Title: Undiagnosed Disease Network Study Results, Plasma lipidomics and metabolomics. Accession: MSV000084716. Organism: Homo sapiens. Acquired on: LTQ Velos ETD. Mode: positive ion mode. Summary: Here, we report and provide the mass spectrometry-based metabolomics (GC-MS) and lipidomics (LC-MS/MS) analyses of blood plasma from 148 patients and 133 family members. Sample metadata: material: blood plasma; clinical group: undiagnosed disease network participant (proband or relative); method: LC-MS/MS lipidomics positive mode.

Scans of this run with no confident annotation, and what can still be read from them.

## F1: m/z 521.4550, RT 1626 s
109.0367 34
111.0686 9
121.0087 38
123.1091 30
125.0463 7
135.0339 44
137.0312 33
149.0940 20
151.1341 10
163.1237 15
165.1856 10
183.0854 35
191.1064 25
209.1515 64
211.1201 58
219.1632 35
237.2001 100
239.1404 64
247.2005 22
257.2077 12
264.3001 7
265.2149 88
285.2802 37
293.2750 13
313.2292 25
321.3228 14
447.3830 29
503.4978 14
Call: The ion is C33H61O4+. A better scan would help confirm this. Much of the strong signal is not assigned to this ion.

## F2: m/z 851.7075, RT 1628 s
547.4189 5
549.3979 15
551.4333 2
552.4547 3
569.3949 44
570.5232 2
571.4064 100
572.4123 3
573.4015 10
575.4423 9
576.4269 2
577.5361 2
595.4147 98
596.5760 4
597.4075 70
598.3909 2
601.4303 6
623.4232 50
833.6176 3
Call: The ion is C53H96NaO6+. A better scan would help confirm this. Much of the strong signal is not assigned to this ion.

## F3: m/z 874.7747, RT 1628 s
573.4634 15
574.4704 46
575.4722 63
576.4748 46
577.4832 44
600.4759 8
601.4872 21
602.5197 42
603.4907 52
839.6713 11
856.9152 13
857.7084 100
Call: Best ion formula, uncertain: C55H102NO6+. What was isolated is the M+2 isotope of that ion.

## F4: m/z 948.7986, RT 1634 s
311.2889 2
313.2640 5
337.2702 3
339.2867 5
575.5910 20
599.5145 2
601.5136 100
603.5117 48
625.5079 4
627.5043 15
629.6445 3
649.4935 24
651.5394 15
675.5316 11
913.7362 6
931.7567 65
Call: The ion is C61H106NO6+.

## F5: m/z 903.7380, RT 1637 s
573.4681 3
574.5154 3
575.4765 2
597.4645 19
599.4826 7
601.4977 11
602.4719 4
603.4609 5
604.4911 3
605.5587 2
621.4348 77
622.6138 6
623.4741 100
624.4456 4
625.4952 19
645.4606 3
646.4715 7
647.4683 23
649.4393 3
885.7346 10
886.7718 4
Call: The ion is C57H100NaO6+. A better scan would help confirm this. Much of the strong signal is not assigned to this ion.

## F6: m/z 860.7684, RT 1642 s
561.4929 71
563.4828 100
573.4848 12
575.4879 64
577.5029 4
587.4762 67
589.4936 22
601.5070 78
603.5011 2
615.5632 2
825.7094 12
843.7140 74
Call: Best ion formula, uncertain: C54H102NO6+. Much of the strong signal is not assigned to this ion.

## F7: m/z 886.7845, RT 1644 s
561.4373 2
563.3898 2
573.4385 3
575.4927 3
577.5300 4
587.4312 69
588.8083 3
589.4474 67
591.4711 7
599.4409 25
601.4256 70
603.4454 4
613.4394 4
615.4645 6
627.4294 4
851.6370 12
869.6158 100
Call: Best ion formula, uncertain: C56H104NO6+. A better scan would help confirm this. Much of the strong signal is not assigned to this ion.

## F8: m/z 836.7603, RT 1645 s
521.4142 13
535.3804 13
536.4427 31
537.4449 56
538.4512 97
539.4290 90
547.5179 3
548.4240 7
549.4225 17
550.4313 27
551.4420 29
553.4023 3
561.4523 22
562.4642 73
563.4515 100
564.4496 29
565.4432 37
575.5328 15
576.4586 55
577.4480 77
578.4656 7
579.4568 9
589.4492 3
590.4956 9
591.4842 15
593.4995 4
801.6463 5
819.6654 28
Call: Best ion formula, uncertain: C52H100NO6+. What was isolated is the M+2 isotope of that ion.

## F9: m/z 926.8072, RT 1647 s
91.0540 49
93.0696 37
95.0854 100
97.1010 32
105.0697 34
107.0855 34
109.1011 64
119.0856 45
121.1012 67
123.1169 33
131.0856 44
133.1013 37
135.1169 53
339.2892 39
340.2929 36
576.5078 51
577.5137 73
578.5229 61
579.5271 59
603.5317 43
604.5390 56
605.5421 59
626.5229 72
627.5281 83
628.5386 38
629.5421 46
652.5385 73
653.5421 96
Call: The ion is C59H106NO6+. What was isolated is the M+2 isotope of that ion.

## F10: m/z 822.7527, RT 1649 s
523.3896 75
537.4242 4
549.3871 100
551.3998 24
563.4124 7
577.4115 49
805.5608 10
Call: The ion is C51H100NO6+. A better scan would help confirm this. Much of the strong signal is not assigned to this ion.

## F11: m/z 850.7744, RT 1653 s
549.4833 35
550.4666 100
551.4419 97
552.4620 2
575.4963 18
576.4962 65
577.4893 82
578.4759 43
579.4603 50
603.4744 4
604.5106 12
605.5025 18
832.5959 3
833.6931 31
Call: Best ion formula, uncertain: C53H102NO6+. What was isolated is the M+2 isotope of that ion.

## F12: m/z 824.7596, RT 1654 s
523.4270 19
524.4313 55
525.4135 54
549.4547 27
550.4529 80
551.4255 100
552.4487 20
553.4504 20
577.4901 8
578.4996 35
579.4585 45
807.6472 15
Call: Best ion formula, uncertain: C51H100NO6+. What was isolated is the M+2 isotope of that ion.

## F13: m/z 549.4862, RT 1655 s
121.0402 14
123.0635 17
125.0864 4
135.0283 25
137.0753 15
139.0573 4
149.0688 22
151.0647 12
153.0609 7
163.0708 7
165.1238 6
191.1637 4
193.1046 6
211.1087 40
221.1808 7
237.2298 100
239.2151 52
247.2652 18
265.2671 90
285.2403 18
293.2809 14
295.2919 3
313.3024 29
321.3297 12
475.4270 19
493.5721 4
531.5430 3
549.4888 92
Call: The ion is C35H65O4+. A better scan would help confirm this. Much of the strong signal is not assigned to this ion.

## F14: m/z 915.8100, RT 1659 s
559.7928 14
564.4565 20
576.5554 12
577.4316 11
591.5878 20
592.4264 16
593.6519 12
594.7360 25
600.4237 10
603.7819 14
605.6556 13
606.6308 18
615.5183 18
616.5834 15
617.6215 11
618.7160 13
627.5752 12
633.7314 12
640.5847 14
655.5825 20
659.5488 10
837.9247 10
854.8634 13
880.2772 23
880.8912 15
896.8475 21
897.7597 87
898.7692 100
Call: The ion is C57H107N2O6+. This ion alone may not settle the call.

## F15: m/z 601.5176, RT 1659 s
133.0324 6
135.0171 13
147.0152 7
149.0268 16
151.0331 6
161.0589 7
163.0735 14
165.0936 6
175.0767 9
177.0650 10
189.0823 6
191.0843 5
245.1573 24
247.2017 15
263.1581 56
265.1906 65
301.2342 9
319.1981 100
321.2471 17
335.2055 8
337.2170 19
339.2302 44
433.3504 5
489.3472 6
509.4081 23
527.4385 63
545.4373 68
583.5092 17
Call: Best ion formula, uncertain: C39H69O4+. A better scan would help confirm this. Much of the strong signal is not assigned to this ion.

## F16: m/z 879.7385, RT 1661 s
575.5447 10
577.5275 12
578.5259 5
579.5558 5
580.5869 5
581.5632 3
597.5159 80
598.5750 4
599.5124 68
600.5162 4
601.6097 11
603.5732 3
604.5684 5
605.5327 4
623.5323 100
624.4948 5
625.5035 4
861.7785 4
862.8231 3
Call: Best ion formula, uncertain: C55H100NaO6+. A better scan would help confirm this.

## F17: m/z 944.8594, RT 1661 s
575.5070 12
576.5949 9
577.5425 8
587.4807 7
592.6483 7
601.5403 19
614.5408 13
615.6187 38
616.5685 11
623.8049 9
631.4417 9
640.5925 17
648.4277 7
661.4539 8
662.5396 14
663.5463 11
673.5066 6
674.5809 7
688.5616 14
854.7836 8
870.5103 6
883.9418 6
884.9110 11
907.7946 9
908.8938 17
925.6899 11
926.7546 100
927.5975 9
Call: Best ion formula, uncertain: C60H114NO6+. A better scan would help confirm this.

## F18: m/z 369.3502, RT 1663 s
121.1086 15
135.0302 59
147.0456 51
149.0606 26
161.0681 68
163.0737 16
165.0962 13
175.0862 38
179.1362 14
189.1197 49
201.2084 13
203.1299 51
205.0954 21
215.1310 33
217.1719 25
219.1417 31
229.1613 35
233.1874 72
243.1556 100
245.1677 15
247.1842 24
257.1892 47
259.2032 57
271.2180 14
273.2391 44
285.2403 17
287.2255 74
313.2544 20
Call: The ion is C27H45+. A better scan would help confirm this. Much of the strong signal is not assigned to this ion.

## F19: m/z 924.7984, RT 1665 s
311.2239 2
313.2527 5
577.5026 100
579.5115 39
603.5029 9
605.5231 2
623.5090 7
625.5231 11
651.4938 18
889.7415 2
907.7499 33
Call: The ion is C59H106NO6+.
